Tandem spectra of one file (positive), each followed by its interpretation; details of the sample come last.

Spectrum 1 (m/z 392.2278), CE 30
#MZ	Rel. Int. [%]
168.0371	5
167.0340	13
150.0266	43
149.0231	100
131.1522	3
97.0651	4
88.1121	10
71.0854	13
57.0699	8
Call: Ion formula probably C18H34NO8+. The call may need more than this one scan. Estimated probability 0.73. The spectrum may be mixed. tR 935 s.
Peak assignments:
- 57.0699 C4H9+
- 71.0854 C5H11+
- 97.0651 C6H9O+
- 149.0231 C8H5O3+
- 167.0340 C8H7O4+

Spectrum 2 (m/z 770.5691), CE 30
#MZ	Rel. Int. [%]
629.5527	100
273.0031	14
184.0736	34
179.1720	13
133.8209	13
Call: Ion formula C43H81NO8P+; adduct and structure open. A better scan would help confirm this. tR 934 s.

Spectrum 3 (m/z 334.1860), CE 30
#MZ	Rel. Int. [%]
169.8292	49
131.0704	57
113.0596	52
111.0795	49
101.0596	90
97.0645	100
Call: C15H28NO7+; most likely C15H24O7 as [M+NH4]+. No structure assigned. Estimated probability 0.78. tR 935 s.
Peak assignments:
- 97.0645 C6H9O+
- 101.0596 C5H9O2+
- 111.0795 C7H11O+
- 113.0596 C6H9O2+
- 131.0704 C6H11O3+

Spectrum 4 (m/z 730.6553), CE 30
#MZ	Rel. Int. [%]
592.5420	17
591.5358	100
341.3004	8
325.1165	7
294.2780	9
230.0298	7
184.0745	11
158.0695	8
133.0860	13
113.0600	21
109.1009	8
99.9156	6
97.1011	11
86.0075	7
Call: Low-mass fragments fit 133.0860 C6H13O3+, 109.1009 C8H13+, 97.1011 C7H13+. Formula candidates: C43H88NO7+, score 0.39. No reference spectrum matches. tR 936 s.

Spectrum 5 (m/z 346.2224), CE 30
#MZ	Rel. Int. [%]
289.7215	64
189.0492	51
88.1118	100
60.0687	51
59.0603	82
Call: Ion formula probably C17H32NO6+. A better scan would help confirm this. Much of the strong signal is not assigned to this ion. tR 934 s.

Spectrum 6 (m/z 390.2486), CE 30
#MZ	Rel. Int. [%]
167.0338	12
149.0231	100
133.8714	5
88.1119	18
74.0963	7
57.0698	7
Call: Ion formula probably C19H36NO7+. Another ion of the same compound would help confirm this. Estimated probability 0.74. tR 935 s.
Peak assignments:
- 57.0698 C4H9+
- 74.0963 C4H12N+
- 88.1119 C5H14N+
- 149.0231 C8H5O3+
- 167.0338 C8H7O4+

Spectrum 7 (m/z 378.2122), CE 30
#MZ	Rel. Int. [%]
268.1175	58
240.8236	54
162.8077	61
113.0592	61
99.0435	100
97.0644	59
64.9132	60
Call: Ion formula C17H32NO8+; adduct and structure open. A better scan would help confirm this. tR 935 s.

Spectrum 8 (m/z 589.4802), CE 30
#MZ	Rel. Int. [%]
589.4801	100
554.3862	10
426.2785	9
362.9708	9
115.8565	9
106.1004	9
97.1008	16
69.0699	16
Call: Ion formula C35H66NaO5+; adduct and structure open. Another ion of the same compound would help confirm this. tR 935 s.

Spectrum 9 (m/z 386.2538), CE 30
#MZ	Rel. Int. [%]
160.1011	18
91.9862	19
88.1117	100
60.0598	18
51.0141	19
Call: Ion formula probably C20H36NO6+. A better scan would help confirm this. Estimated probability 0.71. The spectrum may be mixed. tR 936 s.
Peak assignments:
- 88.1117 C5H14N+

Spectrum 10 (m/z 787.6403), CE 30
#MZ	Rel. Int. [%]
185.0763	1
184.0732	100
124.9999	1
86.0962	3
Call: Ion formula probably C45H89NO7P+. tR 936 s.

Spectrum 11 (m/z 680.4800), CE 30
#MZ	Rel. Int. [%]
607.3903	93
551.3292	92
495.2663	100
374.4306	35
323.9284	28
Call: [M+NH4]+ of C42H63O4P; probably Tris(2,4-di-tert-butylphenyl)phosphate, CC(C)(C)c1ccc(OP(=O)(Oc2ccc(C(C)(C)C)cc2C(C)(C)C)Oc2ccc(C(C)(C)C)cc2C(C)(C)C)c(C(C)(C)C)c1 or a near isomer. Estimated probability 0.72. tR 935 s.
Structure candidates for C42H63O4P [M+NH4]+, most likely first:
- 0.45 Tris(2,4-di-tert-butylphenyl)phosphate, CC(C)(C)c1ccc(OP(=O)(Oc2ccc(C(C)(C)C)cc2C(C)(C)C)Oc2ccc(C(C)(C)C)cc2C(C)(C)C)c(C(C)(C)C)c1
- 0.55 none of these
Peak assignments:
- 495.2663 C30H40O4P+
- 607.3903 C38H56O4P+

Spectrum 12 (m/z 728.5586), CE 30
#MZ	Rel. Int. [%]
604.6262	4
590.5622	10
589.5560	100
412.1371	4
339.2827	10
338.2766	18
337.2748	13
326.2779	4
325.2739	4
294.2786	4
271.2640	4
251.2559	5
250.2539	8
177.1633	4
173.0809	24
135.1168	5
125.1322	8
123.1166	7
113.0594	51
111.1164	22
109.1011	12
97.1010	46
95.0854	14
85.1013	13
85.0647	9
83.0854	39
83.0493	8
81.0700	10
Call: Ion formula probably C41H79NO7P+. Estimated probability 0.88. tR 937 s.
Peak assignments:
- 81.0700 C6H9+
- 83.0493 C5H7O+
- 83.0854 C6H11+
- 85.0647 C5H9O+
- 85.1013 C6H13+
- 95.0854 C7H11+
- 97.1010 C7H13+
- 109.1011 C8H13+
- 111.1164 C8H15+
- 113.0594 C6H9O2+
- 123.1166 C9H15+
- 125.1322 C9H17+
- 135.1168 C10H15+
- 173.0809 C8H13O4+
- 177.1633 C13H21+
- 294.2786 C19H36NO+
- 325.2739 C20H37O3+
- 337.2748 C24H35N+•
- 589.5560 C39H73O3+

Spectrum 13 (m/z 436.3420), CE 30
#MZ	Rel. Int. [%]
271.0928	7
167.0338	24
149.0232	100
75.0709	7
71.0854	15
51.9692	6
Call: C26H46NO4+; most likely C26H42O4 as [M+NH4]+. No structure assigned. Estimated probability 0.93. tR 937 s.
Structure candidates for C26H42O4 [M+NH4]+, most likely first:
- 0.11 Dinonyl phthalate, CCCCCCCCCOC(=O)c1ccccc1C(=O)OCCCCCCCCC
- 0.05 Octyl decyl phthalate, CCCCCCCCCCOC(=O)c1ccccc1C(=O)OCCCCCCCC
- 0.04 1-O-heptyl 2-O-undecyl benzene-1,2-dicarboxylate, CCCCCCCCCCCOC(=O)c1ccccc1C(=O)OCCCCCCC
- 0.03 bis(2-ethylheptyl) benzene-1,2-dicarboxylate, CCCCCC(CC)COC(=O)c1ccccc1C(=O)OCC(CC)CCCCC
- 0.77 none of these
Peak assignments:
- 71.0854 C5H11+
- 149.0232 C8H5O3+
- 167.0338 C8H7O4+

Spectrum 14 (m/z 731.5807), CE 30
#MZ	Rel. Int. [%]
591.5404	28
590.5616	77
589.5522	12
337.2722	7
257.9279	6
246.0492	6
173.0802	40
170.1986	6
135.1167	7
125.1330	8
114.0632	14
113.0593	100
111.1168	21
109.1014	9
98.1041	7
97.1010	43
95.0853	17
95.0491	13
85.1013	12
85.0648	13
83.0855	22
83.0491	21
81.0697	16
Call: Formula candidates: C45H79O7+, score 0.56. The first would be C45H78O7 as [M+H]+. Under C45H79O7+: fragment formulas: 337.2722 C21H37O3+, 173.0802 C8H13O4+, 135.1167 C10H15+, 125.1330 C9H17+, 113.0593 C6H9O2+, 111.1168 C8H15+, 109.1014 C8H13+, 97.1010 C7H13+, 95.0853 C7H11+, 95.0491 C6H7O+, 85.1013 C6H13+, 85.0648 C5H9O+, 83.0855 C6H11+, 83.0491 C5H7O+, 81.0697 C6H9+. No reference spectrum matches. The spectrum may be mixed. tR 936 s.

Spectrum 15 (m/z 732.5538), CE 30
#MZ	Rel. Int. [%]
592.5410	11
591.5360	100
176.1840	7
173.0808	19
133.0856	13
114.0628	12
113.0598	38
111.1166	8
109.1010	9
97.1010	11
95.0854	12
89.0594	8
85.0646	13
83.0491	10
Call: Ion formula C40H79NO8P+; adduct and structure open. The spectrum may be mixed. tR 934 s.

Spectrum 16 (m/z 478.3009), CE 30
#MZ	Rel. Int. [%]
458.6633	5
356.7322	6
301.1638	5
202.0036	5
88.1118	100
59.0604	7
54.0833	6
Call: Low-mass fragments fit 88.1118 C5H14N+, 59.0604 C2H7N2+. Formula candidates: C23H44NO9+, score 0.42. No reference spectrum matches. The spectrum may be mixed. tR 934 s.

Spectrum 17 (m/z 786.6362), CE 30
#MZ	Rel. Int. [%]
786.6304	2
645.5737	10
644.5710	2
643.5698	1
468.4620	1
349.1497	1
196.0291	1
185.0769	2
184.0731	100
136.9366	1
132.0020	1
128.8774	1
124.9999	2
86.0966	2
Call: Ion formula probably C45H89NO7P+. Estimated probability 0.81. tR 934 s.
Peak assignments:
- 184.0731 C5H15NO4P+
- 786.6304 C45H89NO7P+ (precursor)

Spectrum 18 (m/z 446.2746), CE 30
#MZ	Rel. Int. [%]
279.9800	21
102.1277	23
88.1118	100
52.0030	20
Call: Ion formula probably C22H40NO8+. A better scan would help confirm this. Estimated probability 0.73. The spectrum may be mixed. tR 936 s.
Peak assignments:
- 88.1118 C5H14N+
- 102.1277 C6H16N+

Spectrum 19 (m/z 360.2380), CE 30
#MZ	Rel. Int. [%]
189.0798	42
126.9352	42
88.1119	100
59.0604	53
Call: Ion formula C18H34NO6+; adduct and structure open. A better scan would help confirm this. The spectrum may be mixed. tR 936 s.

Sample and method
Organism or sample type: Caenorhabditis elegans
Instrument: Thermo Orbitrap ID-X Tribrid
Medium: NGM plates with OP50, 51 mM NaCl
Material: whole worms (day 1 adults)
Time: day 1 adult
Method: positive mode lipidomics, C18
Genotype: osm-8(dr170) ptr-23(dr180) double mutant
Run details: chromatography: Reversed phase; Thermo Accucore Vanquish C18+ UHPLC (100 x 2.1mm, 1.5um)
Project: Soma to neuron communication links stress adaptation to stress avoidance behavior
